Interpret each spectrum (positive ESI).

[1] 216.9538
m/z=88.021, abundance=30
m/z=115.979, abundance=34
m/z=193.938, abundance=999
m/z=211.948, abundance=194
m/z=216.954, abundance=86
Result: Likely inorganic or metal-containing ion. Retention time: 0.6 min.

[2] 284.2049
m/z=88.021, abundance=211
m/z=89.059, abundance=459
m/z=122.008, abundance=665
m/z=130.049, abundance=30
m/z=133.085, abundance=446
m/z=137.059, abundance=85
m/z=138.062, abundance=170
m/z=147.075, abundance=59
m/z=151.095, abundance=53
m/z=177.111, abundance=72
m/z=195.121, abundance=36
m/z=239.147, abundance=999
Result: Mass differences fit C2H7N to 239.147. Ion C12H30NO6+, likely [M+NH4]+ of C12H26O6; structure open. Likely class: Organooxygen compounds. A better scan would help confirm this. Retention time: 0.8 min.
Chance of each structure for C12H26O6 [M+NH4]+: 49% 3,6,9,12,15-Pentaoxaheptadecan-1-ol, CCOCCOCCOCCOCCOCCO | 51% something else

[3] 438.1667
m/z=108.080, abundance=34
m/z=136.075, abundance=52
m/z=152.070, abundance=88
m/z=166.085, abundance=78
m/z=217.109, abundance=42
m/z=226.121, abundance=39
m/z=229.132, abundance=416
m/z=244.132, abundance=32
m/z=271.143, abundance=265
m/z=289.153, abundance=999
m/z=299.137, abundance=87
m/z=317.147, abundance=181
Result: Ranked ion formulas (unconfirmed): C20H28N3O6S+ (91% of fragment height). The first would be C20H27N3O6S as [M+H]+. If C20H28N3O6S+: main product ions: 289.153 C16H21N2O3+, 229.132 C14H17N2O+. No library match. Retention time: 2.4 min.

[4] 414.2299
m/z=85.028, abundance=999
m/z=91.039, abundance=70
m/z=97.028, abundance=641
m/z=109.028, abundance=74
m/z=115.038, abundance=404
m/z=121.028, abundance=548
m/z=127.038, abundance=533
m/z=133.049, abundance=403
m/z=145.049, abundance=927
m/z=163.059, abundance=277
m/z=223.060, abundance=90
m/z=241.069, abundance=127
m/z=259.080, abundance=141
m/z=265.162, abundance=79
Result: Assigned ions: 145.049 C6H9O4+, 97.028 C5H5O2+, 85.028 C4H5O2+. Tentatively hexyl 6-O-pentopyranosylhexopyranoside, CCCCCCOC1OC(COC2OCC(O)C(O)C2O)C(O)C(O)C1O or a related isomer (C17H32O10, [M+NH4]+). Likely class: Fatty Acyls. Retention time: 2.3 min.
Chance of each structure for C17H32O10 [M+NH4]+: 42% hexyl 6-O-pentopyranosylhexopyranoside, CCCCCCOC1OC(COC2OCC(O)C(O)C2O)C(O)C(O)C1O | 9% 1-Hexanol arabinosylglucoside, CCCCCCOC1OC(COC2OC(CO)C(O)C2O)C(O)C(O)C1O | 49% something else

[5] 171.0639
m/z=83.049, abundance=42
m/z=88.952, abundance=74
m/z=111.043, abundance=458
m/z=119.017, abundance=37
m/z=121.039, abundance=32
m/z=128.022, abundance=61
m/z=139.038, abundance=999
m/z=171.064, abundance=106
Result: Mass differences fit CH4O to 139.038, C2H4O2 to 111.043. Ion C8H11O4+, likely [M+H]+ of C8H10O4; structure open. A better scan would help confirm this. Retention time: 0.6 min.

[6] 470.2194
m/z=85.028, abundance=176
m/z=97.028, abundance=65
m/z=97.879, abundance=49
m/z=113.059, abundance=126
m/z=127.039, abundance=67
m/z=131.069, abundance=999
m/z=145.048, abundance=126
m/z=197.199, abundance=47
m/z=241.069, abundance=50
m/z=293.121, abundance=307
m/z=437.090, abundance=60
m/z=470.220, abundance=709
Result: Fragments: 293.121 C12H21O8+, 131.069 C6H11O3+, 85.028 C4H5O2+. Ion C19H36NO12+, likely [M+NH4]+ of C19H32O12; structure open. Retention time: 0.5 min.

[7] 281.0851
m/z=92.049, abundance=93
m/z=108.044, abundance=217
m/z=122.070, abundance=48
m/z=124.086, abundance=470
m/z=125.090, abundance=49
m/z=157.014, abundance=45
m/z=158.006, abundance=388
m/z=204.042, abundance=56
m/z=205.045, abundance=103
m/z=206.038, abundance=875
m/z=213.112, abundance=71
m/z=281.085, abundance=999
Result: Small ions: 124.086 C6H10N3+, 122.070 C6H8N3+. Formula: undetermined. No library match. Retention time: 1.8 min.

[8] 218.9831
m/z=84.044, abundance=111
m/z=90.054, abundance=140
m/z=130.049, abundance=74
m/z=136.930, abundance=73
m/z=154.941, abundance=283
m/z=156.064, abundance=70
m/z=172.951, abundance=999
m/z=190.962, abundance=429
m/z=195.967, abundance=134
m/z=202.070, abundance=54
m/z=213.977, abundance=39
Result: Likely inorganic or metal-containing ion. Retention time: 1.2 min.

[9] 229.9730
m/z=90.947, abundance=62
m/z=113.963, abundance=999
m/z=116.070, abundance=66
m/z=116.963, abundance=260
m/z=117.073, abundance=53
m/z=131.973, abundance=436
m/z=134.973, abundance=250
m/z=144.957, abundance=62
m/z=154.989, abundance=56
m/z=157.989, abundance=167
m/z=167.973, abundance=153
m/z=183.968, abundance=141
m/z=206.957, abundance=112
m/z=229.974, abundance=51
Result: Likely inorganic or metal-containing ion. Retention time: 0.6 min.

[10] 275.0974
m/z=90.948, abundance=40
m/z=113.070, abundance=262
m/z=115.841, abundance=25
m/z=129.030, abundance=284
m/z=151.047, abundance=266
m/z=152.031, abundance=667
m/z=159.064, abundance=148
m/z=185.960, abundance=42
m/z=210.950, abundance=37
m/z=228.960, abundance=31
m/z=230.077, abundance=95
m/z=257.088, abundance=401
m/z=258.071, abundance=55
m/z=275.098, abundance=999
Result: Mass differences fit H2O to 257.088, CH3NO to 230.077. Assigned ions: 257.088 C12H14N2NaO3+, 159.064 C7H11O4+, 152.031 C5H7NNaO3+, 151.047 C5H8N2NaO2+, 129.030 C7H6NaO+, 113.070 C5H9N2O+. Ion formula probably C12H16N2NaO4+. Retention time: 0.6 min.
Chance of each structure for C12H16N2O4 [M+Na]+: 21% NC(CCC(=O)NCc1ccccc1O)C(=O)O | 10% NC(CCC(=O)NCc1ccc(O)cc1)C(=O)O | 69% something else

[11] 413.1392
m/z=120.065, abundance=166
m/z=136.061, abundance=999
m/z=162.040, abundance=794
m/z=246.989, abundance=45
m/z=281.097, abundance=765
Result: Mass differences fit C5H8O4 to 281.097. Fragments: 281.097 C10H13N6O4+, 162.040 C6H4N5O+, 136.061 C5H6N5+, 120.065 C4H10NO3+. [M+H]+ of C15H20N6O8, probably N6-Threonylcarbamoyladenosine, CC(O)C(NC(=O)Nc1ncnc2c1ncn2C1OC(CO)C(O)C1O)C(=O)O. Likely class: Purine nucleosides. Retention time: 1.6 min.
Chance of each structure for C15H20N6O8 [M+H]+: 76% N6-Threonylcarbamoyladenosine, CC(O)C(NC(=O)Nc1ncnc2c1ncn2C1OC(CO)C(O)C1O)C(=O)O | 24% something else

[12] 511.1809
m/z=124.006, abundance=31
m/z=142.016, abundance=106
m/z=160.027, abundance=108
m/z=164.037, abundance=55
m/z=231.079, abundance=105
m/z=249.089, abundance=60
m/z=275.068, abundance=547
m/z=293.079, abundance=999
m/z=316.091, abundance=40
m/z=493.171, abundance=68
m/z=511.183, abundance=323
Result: Ranked ion formulas (unconfirmed): C23H32N2O9P+ (96% of fragment height). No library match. Retention time: 1.0 min.

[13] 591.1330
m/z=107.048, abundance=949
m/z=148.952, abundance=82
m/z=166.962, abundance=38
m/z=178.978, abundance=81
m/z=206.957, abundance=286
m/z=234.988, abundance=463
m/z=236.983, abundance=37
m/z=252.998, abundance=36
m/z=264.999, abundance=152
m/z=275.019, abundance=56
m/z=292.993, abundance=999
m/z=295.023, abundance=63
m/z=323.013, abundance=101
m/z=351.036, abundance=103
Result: Small ions: 107.048 C7H7O+. Ranked ion formulas (unconfirmed): C22H34NaO13P2+ (98% of fragment height). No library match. Retention time: 1.4 min.

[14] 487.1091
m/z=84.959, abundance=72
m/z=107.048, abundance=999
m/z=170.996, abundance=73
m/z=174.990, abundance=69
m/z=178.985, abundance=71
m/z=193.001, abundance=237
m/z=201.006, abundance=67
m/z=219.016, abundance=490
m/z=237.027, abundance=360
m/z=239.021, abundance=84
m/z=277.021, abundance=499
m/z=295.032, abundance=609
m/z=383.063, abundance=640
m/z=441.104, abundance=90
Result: Small ions: 107.048 C7H7O+. Ranked ion formulas (unconfirmed): C18H23N4O10S+ (97% of fragment height). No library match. Retention time: 1.4 min.

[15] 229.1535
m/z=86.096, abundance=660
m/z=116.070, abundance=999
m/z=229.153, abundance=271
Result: Fragments: 116.070 C5H10NO2+, 86.096 C5H12N+. Tentatively H-Ile-Pro-OH, CCC(C)C(N)C(=O)N1CCCC1C(=O)O or a related isomer (C11H20N2O3, [M+H]+). Retention time: 0.7 min.
Chance of each structure for C11H20N2O3 [M+H]+: 35% H-Ile-Pro-OH, CCC(C)C(N)C(=O)N1CCCC1C(=O)O | 10% Leucylproline, CC(C)CC(N)C(=O)N1CCCC1C(=O)O | 55% something else

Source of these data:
Species: Cucumis melo
Mass spectrometer: Q Exactive
Material: seed radicle
Treatment: TasA
Project: Bacterized roots 3 (missing samples)
